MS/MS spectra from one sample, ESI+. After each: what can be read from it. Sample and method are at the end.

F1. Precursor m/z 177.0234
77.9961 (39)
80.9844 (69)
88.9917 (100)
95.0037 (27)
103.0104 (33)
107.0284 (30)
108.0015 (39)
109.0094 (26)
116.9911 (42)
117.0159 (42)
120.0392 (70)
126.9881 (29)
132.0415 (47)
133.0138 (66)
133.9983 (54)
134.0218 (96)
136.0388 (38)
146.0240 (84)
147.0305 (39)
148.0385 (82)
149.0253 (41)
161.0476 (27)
Likely calcium adduct ion: CaC5H12NOCl+. (p = 0.59). RT 1.9 min.

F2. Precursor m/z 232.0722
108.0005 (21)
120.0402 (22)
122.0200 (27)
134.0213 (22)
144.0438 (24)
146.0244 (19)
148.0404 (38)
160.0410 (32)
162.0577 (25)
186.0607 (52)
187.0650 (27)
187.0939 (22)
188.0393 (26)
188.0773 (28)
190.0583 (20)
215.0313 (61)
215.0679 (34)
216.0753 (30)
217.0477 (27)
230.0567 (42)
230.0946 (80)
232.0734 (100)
Unknown. RT 2.4 min.

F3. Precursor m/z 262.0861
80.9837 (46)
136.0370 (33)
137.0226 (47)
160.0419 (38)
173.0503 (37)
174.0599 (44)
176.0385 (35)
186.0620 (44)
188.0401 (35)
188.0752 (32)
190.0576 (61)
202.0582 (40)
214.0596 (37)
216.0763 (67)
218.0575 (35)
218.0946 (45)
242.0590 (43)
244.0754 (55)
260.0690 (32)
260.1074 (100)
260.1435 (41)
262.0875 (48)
Neutral losses: H2O to 244.0754, CO2 to 218.0946. RT 3.0 min.

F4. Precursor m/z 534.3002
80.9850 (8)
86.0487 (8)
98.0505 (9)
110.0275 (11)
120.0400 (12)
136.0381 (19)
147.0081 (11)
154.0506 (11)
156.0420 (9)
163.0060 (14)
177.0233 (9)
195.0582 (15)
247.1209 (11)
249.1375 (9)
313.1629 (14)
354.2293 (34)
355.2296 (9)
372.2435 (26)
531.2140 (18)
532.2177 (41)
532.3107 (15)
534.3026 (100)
Neutral losses: C6H10O5 to 372.2435. By mass alone: 154.0506 C7H8NO3+. RT 3.0 min.

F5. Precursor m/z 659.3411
70.0117 (12)
86.0473 (11)
110.0275 (11)
120.0399 (18)
141.0656 (23) C6H9N2O2+
156.0424 (15)
163.0052 (20)
169.0646 (44) C12H9O+
199.0812 (16)
227.0789 (36)
245.1073 (11) C17H13N2+
253.1073 (13)
316.1493 (11) C13H22N3O6+
326.1558 (12)
344.1680 (100)
345.1696 (18)
656.2582 (24)
656.2910 (23)
657.2561 (26)
657.3160 (29)
657.3531 (27)
659.3420 (46) C32H47N6O9+ (precursor)
Tentative composition C32H47N6O9+. The call may need more than this one scan. (p = 0.70). RT 3.1 min.
Ranked candidates for C32H46N6O9 [M+H]+: CC(N)C(=O)N1CCCC1C(=O)NC(Cc1ccccc1)C(=O)N1CCCC1C(=O)NC(CCC(=O)O)C(=O)NC(C(=O)O)C(C)C (in silico) 15% | none of these 85%

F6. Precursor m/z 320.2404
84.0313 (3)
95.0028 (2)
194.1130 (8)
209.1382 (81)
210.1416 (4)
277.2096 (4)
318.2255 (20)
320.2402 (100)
Not annotated. RT 4.9 min.

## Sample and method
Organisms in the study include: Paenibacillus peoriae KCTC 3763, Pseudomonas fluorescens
Instrument: impact HD
Study design: Bacterial strains (Paenibacillus peoriae, Pseudomonas fluorescens and an unknown Paenibacillus) were grown on ground coffee and sampled over a time course of 0 to 7 days. Coffee without inoculum serves as a matrix control.
Extract: 50% methanol in water
Time: day 4
Material: ground coffee culture extract
Study: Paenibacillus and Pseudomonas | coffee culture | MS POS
